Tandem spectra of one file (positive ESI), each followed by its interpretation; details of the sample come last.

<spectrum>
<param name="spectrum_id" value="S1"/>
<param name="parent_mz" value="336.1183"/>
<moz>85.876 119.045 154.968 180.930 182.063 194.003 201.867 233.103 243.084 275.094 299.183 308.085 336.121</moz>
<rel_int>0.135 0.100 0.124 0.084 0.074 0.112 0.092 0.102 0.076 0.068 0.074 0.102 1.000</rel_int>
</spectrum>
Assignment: Tentative composition C18H19NNaO4+. A better scan would help confirm this. RT = 5.9 min

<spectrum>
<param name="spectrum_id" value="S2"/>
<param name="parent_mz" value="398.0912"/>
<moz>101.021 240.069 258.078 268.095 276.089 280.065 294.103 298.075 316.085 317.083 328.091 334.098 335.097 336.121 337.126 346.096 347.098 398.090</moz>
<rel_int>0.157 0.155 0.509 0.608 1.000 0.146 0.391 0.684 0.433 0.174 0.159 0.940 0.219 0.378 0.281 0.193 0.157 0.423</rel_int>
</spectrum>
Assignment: No confident formula. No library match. RT = 6.0 min

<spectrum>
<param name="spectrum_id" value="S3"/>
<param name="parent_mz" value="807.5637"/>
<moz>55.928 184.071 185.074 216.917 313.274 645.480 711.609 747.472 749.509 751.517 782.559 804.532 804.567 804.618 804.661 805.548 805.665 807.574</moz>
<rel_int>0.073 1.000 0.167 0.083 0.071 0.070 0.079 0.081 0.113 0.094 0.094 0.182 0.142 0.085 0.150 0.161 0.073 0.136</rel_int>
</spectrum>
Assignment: Tentative composition C45H80N2O8P+. RT = 8.4 min.
Annotated peaks: 749.509 C43H74O8P+ (C2H6N2 lost)

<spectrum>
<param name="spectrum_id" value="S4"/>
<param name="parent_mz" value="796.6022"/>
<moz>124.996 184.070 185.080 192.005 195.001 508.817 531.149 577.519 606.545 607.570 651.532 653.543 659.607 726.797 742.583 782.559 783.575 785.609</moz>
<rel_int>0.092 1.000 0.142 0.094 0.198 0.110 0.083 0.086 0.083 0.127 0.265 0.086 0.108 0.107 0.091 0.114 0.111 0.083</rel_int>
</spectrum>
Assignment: Tentative composition C45H84N2O7P+. What was isolated is the M+1 isotope of that ion. RT = 8.7 min

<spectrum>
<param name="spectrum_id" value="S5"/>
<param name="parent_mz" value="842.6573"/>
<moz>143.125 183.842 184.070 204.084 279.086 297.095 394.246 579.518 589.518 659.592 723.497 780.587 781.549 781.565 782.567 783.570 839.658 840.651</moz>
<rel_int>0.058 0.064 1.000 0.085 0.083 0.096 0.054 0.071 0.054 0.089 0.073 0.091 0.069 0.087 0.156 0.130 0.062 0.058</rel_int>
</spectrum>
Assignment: Tentative composition C48H93NO8P+. RT = 8.8 min

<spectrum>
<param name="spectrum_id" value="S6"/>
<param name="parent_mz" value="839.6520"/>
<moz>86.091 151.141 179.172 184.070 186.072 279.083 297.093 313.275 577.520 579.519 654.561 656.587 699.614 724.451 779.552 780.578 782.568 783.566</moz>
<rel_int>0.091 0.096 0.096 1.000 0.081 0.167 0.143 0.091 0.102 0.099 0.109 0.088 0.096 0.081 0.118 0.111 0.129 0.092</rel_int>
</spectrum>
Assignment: Mass differences fit C3H9N to 780.578. No confident formula. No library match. RT = 9.2 min

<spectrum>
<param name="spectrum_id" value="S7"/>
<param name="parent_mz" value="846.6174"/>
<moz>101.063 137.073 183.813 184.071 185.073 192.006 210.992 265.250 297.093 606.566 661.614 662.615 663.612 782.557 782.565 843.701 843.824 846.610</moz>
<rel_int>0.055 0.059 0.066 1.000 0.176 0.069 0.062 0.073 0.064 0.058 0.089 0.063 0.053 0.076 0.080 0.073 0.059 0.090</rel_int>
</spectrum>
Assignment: Tentative composition C46H89NO10P+. (p = 0.57). RT = 9.3 min.
Annotated peaks: 265.250 C18H33O+; 661.614 C43H81O4+ (C3H8NO6P lost); 662.615 C39H85NO4P+ (C7H4O6 lost); 782.565 C44H81NO8P+ (C2H8O2 lost); 846.610 C46H89NO10P+ precursor

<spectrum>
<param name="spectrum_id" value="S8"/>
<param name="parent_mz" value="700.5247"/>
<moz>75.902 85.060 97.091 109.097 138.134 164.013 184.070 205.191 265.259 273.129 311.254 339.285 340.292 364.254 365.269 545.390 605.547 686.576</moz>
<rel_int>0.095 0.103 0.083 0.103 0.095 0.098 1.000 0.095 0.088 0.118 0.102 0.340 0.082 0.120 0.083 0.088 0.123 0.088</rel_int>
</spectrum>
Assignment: Tentative composition C39H75NO7P+. RT = 9.9 min

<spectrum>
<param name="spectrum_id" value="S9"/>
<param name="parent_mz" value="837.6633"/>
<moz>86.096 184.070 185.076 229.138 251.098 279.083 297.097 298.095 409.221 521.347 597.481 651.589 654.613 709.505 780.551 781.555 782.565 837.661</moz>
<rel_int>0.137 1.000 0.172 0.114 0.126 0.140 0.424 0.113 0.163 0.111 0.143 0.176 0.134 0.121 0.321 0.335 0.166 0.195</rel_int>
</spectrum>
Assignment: No confident formula. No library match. RT = 10.2 min

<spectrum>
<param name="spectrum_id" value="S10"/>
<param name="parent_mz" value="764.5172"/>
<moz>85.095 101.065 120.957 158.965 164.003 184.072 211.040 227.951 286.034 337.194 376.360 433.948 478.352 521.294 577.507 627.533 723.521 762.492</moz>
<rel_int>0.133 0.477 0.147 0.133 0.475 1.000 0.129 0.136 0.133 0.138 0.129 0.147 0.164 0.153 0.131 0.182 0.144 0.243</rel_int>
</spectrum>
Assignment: Tentative composition C43H75NO8P+. A better scan would help confirm this. RT = 13.1 min

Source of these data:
Instrument: maXis
Preparation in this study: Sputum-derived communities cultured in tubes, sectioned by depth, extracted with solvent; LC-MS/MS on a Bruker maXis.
Run type: standard
Data set: 3D WinCF Tubes
MassIVE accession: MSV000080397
